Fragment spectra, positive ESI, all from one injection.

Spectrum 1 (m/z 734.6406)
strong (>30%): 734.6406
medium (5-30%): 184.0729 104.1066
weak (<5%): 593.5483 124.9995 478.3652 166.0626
Tentatively the lipid PC O-34:0 (C42H88NO6P, [M+H]+). Confidence 0.57. RT = 22.8 min

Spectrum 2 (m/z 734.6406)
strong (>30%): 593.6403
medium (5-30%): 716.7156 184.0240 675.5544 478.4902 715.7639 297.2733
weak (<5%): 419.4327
Best ion formula, uncertain: C42H89NO6P+. This scan alone may not settle the call. RT = 22.8 min

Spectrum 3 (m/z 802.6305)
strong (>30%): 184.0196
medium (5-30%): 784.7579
Best ion formula, uncertain: C45H89NO8P+. RT = 22.8 min

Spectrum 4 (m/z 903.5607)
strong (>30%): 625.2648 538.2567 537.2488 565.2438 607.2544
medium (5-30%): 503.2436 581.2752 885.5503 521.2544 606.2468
Precursor loses H2O to 885.5503. [M+H]+ of C55H74N4O7; a weak lead is C=Cc1c(C)c2cc3nc(c4c5nc(cc6[nH]c(cc1[nH]2)c(C)c6CC)C(C)=C5C(=O)OC4(O)C(=O)OC)C(CCC(=O)OCC=C(C)CCCC(C)CCCC(C)CCCC(C)C)C3C or something close to it. Class: Tetrapyrroles and derivatives. Confidence 0.63. RT = 22.9 min.
Chance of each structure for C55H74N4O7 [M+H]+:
- 0.63 C=Cc1c(C)c2cc3nc(c4c5nc(cc6[nH]c(cc1[nH]2)c(C)c6CC)C(C)=C5C(=O)OC4(O)C(=O)OC)C(CCC(=O)OCC=C(C)CCCC(C)CCCC(C)CCCC(C)C)C3C
- 0.37 none of these

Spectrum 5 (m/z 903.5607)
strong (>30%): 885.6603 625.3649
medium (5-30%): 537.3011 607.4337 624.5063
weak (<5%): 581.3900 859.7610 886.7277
Best ion formula, uncertain: C55H75N4O7+. This scan alone may not settle the call. Confidence 0.73. RT = 22.9 min

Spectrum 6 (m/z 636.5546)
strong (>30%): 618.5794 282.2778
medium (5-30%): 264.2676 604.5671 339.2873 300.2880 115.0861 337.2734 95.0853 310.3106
Main product ions: 282.2778 C18H36NO+, 264.2676 C18H34N+. The ion is C39H74NO5+. Class: Glycerolipids. Confidence 0.99. RT = 22.9 min

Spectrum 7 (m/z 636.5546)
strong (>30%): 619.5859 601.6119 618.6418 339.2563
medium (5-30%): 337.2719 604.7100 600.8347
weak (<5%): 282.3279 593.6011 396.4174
Best ion formula, uncertain: C39H74NO5+. Much of the strong signal is not assigned to this ion. RT = 22.9 min

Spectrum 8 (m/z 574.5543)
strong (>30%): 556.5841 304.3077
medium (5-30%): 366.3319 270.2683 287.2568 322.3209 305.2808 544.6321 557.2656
The ion is C38H72NO2+. This scan alone may not settle the call. Much of the strong signal is not assigned to this ion. RT = 22.9 min

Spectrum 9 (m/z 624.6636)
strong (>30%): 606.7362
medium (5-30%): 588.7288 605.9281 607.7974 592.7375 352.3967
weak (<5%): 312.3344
Reads as inorganic or metal-containing ion. This scan alone may not settle the call. Confidence 0.78. RT = 22.9 min

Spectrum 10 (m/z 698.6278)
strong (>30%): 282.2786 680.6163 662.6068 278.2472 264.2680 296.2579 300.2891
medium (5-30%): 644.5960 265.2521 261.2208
Precursor loses H2O to 680.6163, 2 H2O to 662.6068, 3 H2O to 644.5960. C42H84NO6+; most likely C42H83NO6 as [M+H]+. No structure assigned. Confidence 0.95. RT = 23.0 min

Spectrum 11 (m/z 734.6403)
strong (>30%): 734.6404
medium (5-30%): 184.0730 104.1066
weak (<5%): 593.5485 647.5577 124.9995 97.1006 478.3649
Tentatively the lipid PC O-34:0 (C42H88NO6P, [M+H]+). Confidence 0.57. RT = 23.0 min

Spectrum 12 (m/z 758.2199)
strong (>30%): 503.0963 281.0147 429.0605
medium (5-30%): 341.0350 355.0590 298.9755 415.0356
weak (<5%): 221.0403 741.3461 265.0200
Reads as siloxane background ion. This scan alone may not settle the call. Confidence 0.93. RT = 23.0 min

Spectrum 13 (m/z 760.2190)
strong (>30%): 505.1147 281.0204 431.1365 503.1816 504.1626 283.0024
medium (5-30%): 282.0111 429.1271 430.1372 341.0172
Reads as siloxane background ion. This scan alone may not settle the call. Confidence 0.93. RT = 23.0 min

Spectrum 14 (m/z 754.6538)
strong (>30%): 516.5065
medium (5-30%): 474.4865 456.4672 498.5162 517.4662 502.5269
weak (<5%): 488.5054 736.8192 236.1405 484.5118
The ion is C45H88NO7+. This scan alone may not settle the call. RT = 23.1 min

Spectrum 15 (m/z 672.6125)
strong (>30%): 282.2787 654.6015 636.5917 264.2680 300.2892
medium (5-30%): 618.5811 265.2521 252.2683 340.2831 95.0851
Precursor loses H2O to 654.6015, 2 H2O to 636.5917, 3 H2O to 618.5811. Tentatively the lipid Cer 40:0;O5 (C40H81NO6, [M+H]+). Confidence 0.68. RT = 23.1 min

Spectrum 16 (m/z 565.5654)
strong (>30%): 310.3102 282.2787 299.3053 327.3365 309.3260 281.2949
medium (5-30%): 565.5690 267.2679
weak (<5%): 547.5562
[M+H]+ of C36H72N2O2; probably N-[2-(hexadecanoylamino)ethyl]octadecanamide, CCCCCCCCCCCCCCCCCC(=O)NCCNC(=O)CCCCCCCCCCCCCCC or a near isomer. Class: Fatty Acyls. Confidence 0.73. RT = 23.1 min.
Chance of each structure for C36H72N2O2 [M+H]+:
- 0.73 N-[2-(hexadecanoylamino)ethyl]octadecanamide, CCCCCCCCCCCCCCCCCC(=O)NCCNC(=O)CCCCCCCCCCCCCCC
- 0.27 none of these

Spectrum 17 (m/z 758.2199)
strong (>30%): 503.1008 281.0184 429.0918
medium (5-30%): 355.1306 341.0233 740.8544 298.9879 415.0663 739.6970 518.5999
Reads as siloxane background ion. This scan alone may not settle the call. Confidence 0.93. RT = 23.2 min

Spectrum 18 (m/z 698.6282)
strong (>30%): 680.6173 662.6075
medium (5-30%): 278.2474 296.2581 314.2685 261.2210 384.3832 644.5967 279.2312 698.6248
Precursor loses H2O to 680.6173, 2 H2O to 662.6075. C42H84NO6+; most likely C42H83NO6 as [M+H]+. No structure assigned. Confidence 0.99. RT = 23.2 min

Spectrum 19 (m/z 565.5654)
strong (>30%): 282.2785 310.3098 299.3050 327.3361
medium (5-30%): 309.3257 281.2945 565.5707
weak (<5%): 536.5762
[M+H]+ of C36H72N2O2; probably N-[2-(hexadecanoylamino)ethyl]octadecanamide, CCCCCCCCCCCCCCCCCC(=O)NCCNC(=O)CCCCCCCCCCCCCCC or a near isomer. Confidence 0.73. RT = 23.3 min.
Chance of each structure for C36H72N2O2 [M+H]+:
- 0.73 N-[2-(hexadecanoylamino)ethyl]octadecanamide, CCCCCCCCCCCCCCCCCC(=O)NCCNC(=O)CCCCCCCCCCCCCCC
- 0.27 none of these

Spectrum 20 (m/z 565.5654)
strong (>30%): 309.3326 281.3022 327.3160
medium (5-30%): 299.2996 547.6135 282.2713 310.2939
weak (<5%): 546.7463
The ion is C36H73N2O2+. This scan alone may not settle the call. Much of the strong signal is not assigned to this ion. RT = 23.3 min

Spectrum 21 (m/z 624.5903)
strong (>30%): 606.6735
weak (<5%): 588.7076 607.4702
The ion is C39H78NO4+. This scan alone may not settle the call. Much of the strong signal is not assigned to this ion. RT = 23.3 min

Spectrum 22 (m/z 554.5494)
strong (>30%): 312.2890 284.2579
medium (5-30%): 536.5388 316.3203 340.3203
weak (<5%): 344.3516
Precursor loses H2O to 536.5388. Tentatively the lipid Cer 35:0;O2 (C35H71NO3, [M+H]+). Confidence 0.66. RT = 23.3 min

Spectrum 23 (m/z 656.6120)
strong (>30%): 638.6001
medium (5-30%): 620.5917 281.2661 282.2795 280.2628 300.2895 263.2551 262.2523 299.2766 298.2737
Precursor loses H2O to 638.6001, 2 H2O to 620.5917. RT = 23.3 min

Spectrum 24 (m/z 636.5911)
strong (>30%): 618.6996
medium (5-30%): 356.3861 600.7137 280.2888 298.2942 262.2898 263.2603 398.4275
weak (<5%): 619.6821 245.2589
The ion is C40H78NO4+. This scan alone may not settle the call. Much of the strong signal is not assigned to this ion. RT = 23.4 min

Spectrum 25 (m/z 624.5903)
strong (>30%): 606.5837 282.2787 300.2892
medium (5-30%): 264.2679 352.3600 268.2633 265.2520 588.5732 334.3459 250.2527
Main product ions: 334.3459 C23H44N+, 300.2892 C18H38NO2+, 282.2787 C18H36NO+, 268.2633 C17H34NO+, 265.2520 C18H33O+, 264.2679 C18H34N+. The ion is C39H78NO4+. Confidence 1.00. RT = 23.5 min

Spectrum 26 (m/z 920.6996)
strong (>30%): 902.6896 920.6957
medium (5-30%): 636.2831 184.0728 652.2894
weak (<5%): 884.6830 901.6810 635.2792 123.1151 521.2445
Precursor loses H2O to 902.6896. Probably Hex2Cer 38:0;O2, C50H97NO13, as [M+H]+. Confidence 0.76. RT = 23.5 min

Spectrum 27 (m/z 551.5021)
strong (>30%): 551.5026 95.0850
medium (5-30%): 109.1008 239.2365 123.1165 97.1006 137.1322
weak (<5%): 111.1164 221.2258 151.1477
Peaks explained: 239.2365 C16H31O+, 109.1008 C8H13+, 95.0850 C7H11+. The ion is C35H67O4+. Confidence 1.00. RT = 23.5 min

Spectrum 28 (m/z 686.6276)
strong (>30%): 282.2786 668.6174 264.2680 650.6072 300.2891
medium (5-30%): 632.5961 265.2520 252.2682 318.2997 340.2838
Precursor loses H2O to 668.6174, 2 H2O to 650.6072, 3 H2O to 632.5961. Main product ions: 668.6174 C41H82NO5+, 650.6072 C41H80NO4+, 282.2786 C18H36NO+, 264.2680 C18H34N+. Tentatively the lipid Cer 41:0;O5 (C41H83NO6, [M+H]+). Confidence 0.78. RT = 23.5 min

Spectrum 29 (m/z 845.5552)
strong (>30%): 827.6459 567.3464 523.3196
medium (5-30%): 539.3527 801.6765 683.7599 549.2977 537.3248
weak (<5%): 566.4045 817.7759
Best ion formula, uncertain: C53H73N4O5+. Class: Tetrapyrroles and derivatives. This scan alone may not settle the call. Confidence 0.72. RT = 23.5 min

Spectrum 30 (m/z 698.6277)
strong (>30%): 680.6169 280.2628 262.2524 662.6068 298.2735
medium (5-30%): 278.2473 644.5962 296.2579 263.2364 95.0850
Precursor loses H2O to 680.6169, 2 H2O to 662.6068, 3 H2O to 644.5962. Fragment formulas: 680.6169 C42H82NO5+, 280.2628 C18H34NO+. C42H84NO6+; most likely C42H83NO6 as [M+H]+. No structure assigned. Class: Sphingolipids. Confidence 0.99. RT = 23.5 min

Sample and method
Source given for the study: soil microbial community
Instrument: LTQ Orbitrap Velos Pro
Preparation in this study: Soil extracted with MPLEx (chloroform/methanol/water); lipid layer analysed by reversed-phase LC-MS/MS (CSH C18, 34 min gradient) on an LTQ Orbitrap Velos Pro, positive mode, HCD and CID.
Material: arid grassland soil
Treatment: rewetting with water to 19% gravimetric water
Time: 180 min after wet-up
Method: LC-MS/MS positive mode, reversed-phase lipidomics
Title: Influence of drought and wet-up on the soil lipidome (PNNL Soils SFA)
